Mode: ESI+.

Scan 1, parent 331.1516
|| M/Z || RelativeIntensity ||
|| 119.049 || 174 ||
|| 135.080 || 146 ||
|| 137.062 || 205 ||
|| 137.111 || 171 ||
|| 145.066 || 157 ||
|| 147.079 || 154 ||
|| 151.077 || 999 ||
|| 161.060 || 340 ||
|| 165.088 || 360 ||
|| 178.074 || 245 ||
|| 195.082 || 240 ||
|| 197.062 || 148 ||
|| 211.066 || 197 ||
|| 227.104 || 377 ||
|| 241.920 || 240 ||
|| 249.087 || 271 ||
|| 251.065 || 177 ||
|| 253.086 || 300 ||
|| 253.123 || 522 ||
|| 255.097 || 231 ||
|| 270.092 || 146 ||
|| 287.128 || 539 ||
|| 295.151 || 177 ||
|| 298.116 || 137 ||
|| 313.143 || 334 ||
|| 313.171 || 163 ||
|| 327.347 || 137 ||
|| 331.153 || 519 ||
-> The ion is C19H23O5+. A better scan would help confirm this. Much of the strong signal is not assigned to this ion. tR 163 s.

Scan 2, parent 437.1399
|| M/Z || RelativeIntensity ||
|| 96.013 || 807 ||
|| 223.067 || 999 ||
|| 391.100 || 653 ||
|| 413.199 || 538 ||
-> Best ion formula, uncertain: C19H26NaO10+. A better scan would help confirm this. tR 128 s.

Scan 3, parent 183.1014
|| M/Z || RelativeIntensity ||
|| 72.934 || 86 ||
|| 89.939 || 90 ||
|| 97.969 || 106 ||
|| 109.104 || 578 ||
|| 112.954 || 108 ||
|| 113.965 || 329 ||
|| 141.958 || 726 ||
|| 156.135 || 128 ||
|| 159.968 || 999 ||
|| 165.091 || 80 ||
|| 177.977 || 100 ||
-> Best ion formula, uncertain: C10H15O3+. The call may need more than this one scan. Much of the strong signal is not assigned to this ion. tR 135 s.

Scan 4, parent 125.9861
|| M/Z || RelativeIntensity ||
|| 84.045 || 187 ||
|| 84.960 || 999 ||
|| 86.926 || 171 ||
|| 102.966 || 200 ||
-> Reads as inorganic or metal-containing ion. tR 75 s.

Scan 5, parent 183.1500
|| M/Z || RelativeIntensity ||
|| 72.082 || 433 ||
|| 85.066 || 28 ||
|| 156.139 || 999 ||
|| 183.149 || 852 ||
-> Best ion formula, uncertain: C10H19N2O+. A better scan would help confirm this. tR 190 s.

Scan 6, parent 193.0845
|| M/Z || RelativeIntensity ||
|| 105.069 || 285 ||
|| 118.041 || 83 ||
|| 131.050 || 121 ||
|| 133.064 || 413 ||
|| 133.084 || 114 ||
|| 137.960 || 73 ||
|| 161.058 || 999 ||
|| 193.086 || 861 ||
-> The ion is C11H13O3+. A better scan would help confirm this. tR 114 s.

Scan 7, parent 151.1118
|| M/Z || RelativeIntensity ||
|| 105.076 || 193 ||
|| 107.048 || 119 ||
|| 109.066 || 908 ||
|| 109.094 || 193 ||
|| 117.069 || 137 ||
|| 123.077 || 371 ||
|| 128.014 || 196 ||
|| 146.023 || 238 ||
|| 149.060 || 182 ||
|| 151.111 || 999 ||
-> The ion is C10H15O+. tR 225 s.

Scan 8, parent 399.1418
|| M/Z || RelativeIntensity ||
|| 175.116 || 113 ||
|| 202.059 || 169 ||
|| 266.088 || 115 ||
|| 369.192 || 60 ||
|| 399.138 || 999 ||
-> Best ion formula, uncertain: C20H24NaO7+. Another ion of the same compound would help confirm this. tR 165 s.

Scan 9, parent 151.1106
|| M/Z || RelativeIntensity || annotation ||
|| 83.049 || 999 || C5H7O+ (C5H8 lost) ||
|| 123.120 || 228 ||  ||
|| 137.053 || 464 ||  ||
-> C10H15O+; most likely C10H14O as [M+H]+. No structure assigned. A better scan would help confirm this. tR 210 s.

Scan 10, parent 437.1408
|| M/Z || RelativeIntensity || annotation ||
|| 185.044 || 152 || C8H9O5+ ||
|| 255.063 || 127 || C13H12NaO4+ (C6H14O6 lost) ||
|| 275.134 || 94 ||  ||
|| 319.820 || 81 ||  ||
|| 437.143 || 999 || C19H26NaO10+ (precursor) ||
-> Best ion formula, uncertain: C19H26NaO10+. tR 134 s.

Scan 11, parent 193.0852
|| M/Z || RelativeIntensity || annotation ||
|| 105.068 || 131 ||  ||
|| 109.063 || 145 ||  ||
|| 133.066 || 572 ||  ||
|| 146.035 || 126 ||  ||
|| 151.938 || 78 ||  ||
|| 161.059 || 999 || C10H9O2+ (CH4O lost) ||
|| 193.086 || 574 || C11H13O3+ (precursor) ||
-> C11H13O3+; most likely C11H14O4 as [M+H-H2O]+. No structure assigned. Class: Phenols. A better scan would help confirm this. tR 112 s.

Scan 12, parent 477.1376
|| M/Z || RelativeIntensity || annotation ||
|| 144.893 || 51 ||  ||
|| 223.038 || 29 ||  ||
|| 271.790 || 39 ||  ||
|| 272.074 || 99 ||  ||
|| 299.271 || 34 ||  ||
|| 300.057 || 205 ||  ||
|| 301.013 || 37 ||  ||
|| 315.084 || 999 || C17H15O6+ (C6H10O5 lost) ||
|| 417.125 || 46 ||  ||
|| 477.139 || 823 || C23H25O11+ (precursor) ||
-> C23H25O11+; most likely C23H24O11 as [M+H]+. No structure assigned. Class: Flavonoids. tR 225 s.

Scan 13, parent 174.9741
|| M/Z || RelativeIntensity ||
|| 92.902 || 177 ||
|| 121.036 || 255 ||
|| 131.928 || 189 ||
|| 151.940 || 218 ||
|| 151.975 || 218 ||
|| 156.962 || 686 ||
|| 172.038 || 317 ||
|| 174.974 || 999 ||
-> Reads as inorganic or metal-containing ion. tR 56 s.

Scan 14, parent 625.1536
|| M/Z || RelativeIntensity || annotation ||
|| 99.040 || 107 ||  ||
|| 287.053 || 999 || C15H11O6+ ||
|| 317.085 || 125 || C13H17O9+ ||
|| 321.094 || 102 ||  ||
|| 393.175 || 131 ||  ||
|| 450.729 || 93 ||  ||
|| 625.158 || 221 || C31H29O14+ (precursor) ||
-> Best ion formula, uncertain: C31H29O14+. tR 211 s.
Ranked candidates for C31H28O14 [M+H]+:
- Buddlenoid b, COc1cc(C=CC(=O)OCC2OC(Oc3cc(O)c4c(=O)c(O)c(-c5ccc(O)cc5)oc4c3)C(O)C(O)C2O)ccc1O (0.22)
- COc1cc(C=CC(=O)OCC2OC(Oc3cc(O)c4c(=O)cc(-c5ccc(O)c(O)c5)oc4c3)C(O)C(O)C2O)ccc1O (0.09)
- COc1ccc(C=CC(=O)OCC2OC(Oc3cc(O)c4c(=O)cc(-c5ccc(O)c(O)c5)oc4c3)C(O)C(O)C2O)cc1O (0.07)
- COc1cc(C=CC(=O)OCC2OC(Oc3cc4c(O)cc(=O)cc-4oc3-c3ccc(O)c(O)c3)C(O)C(O)C2O)ccc1O (0.03)
- COc1cc(C=CC(=O)OCC2OC(c3c(O)cc4oc(-c5ccc(O)c(O)c5)cc(=O)c4c3O)C(O)C(O)C2O)ccc1O (0.03)
- other (0.56)

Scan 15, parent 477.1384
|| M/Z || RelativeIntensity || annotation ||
|| 88.000 || 25 ||  ||
|| 109.146 || 23 ||  ||
|| 163.036 || 39 ||  ||
|| 254.054 || 173 ||  ||
|| 254.088 || 21 ||  ||
|| 257.038 || 29 ||  ||
|| 282.052 || 194 || C16H10O5+• ||
|| 285.071 || 37 ||  ||
|| 299.043 || 31 ||  ||
|| 300.062 || 177 || C16H12O6+• ||
|| 315.085 || 999 || C17H15O6+ (C6H10O5 lost) ||
|| 316.083 || 76 ||  ||
|| 358.073 || 38 ||  ||
|| 390.035 || 27 ||  ||
|| 394.789 || 24 ||  ||
|| 477.137 || 848 || C23H25O11+ (precursor) ||
-> C23H25O11+; most likely C23H24O11 as [M+H]+. No structure assigned. A better scan would help confirm this. tR 205 s.

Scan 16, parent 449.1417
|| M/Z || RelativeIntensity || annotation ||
|| 156.854 || 166 ||  ||
|| 177.015 || 134 ||  ||
|| 179.052 || 104 ||  ||
|| 195.028 || 203 || C9H7O5+ ||
|| 217.054 || 182 || C5H13O9+ ||
|| 245.053 || 112 ||  ||
|| 253.044 || 128 ||  ||
|| 263.071 || 144 ||  ||
|| 269.037 || 134 ||  ||
|| 279.164 || 85 ||  ||
|| 287.053 || 999 || C15H11O6+ (C7H14O4 lost) ||
|| 288.063 || 102 || C15H12O6+• ||
|| 288.282 || 21 ||  ||
|| 303.079 || 326 ||  ||
|| 315.084 || 155 || C17H15O6+ (C5H10O4 lost) ||
|| 335.093 || 83 ||  ||
|| 369.100 || 128 ||  ||
|| 395.105 || 118 ||  ||
|| 413.119 || 136 ||  ||
|| 431.131 || 91 || C22H23O9+ (H2O lost) ||
-> C22H25O10+; most likely C22H24O10 as [M+H]+. No structure assigned. A better scan would help confirm this. tR 183 s.

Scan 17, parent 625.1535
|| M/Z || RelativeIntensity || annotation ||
|| 123.118 || 107 ||  ||
|| 287.054 || 999 || C15H11O6+ ||
|| 288.052 || 221 ||  ||
|| 303.938 || 135 ||  ||
|| 312.127 || 153 ||  ||
|| 339.119 || 97 ||  ||
|| 449.105 || 86 || C21H21O11+ (C10H8O3 lost) ||
-> Best ion formula, uncertain: C31H29O14+. tR 200 s.
Ranked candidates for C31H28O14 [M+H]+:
- Buddlenoid b, COc1cc(C=CC(=O)OCC2OC(Oc3cc(O)c4c(=O)c(O)c(-c5ccc(O)cc5)oc4c3)C(O)C(O)C2O)ccc1O (0.17)
- COc1cc(C=CC(=O)OCC2OC(Oc3cc(O)c4c(=O)cc(-c5ccc(O)c(O)c5)oc4c3)C(O)C(O)C2O)ccc1O (0.09)
- COc1ccc(C=CC(=O)OCC2OC(Oc3cc(O)c4c(=O)cc(-c5ccc(O)c(O)c5)oc4c3)C(O)C(O)C2O)cc1O (0.05)
- other (0.69)

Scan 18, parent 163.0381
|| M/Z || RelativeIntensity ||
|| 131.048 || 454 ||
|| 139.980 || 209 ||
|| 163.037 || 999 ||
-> Best ion formula, uncertain: C9H7O3+. A better scan would help confirm this. tR 101 s.

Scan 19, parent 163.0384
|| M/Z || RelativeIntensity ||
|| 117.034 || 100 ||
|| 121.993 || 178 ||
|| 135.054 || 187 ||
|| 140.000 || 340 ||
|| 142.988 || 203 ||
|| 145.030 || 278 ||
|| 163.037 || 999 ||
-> The ion is C9H7O3+. A better scan would help confirm this. tR 105 s.

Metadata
Organism or sample type: Rosmarinus officinalis
Mass spectrometer: Maxis II qTOF
Study design: 3D molecular cartography of a rosemary plant, mapping metabolite distribution across plant zones and organs (leaf, stem, flower). Samples were taken from numbered zones of one plant, with solvent blanks included.
Material: stem
Method: Maxis II qTOF
Setting: plant zone 1
Title: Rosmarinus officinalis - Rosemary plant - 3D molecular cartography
Tags: Rosmary, 3d molecular cartography
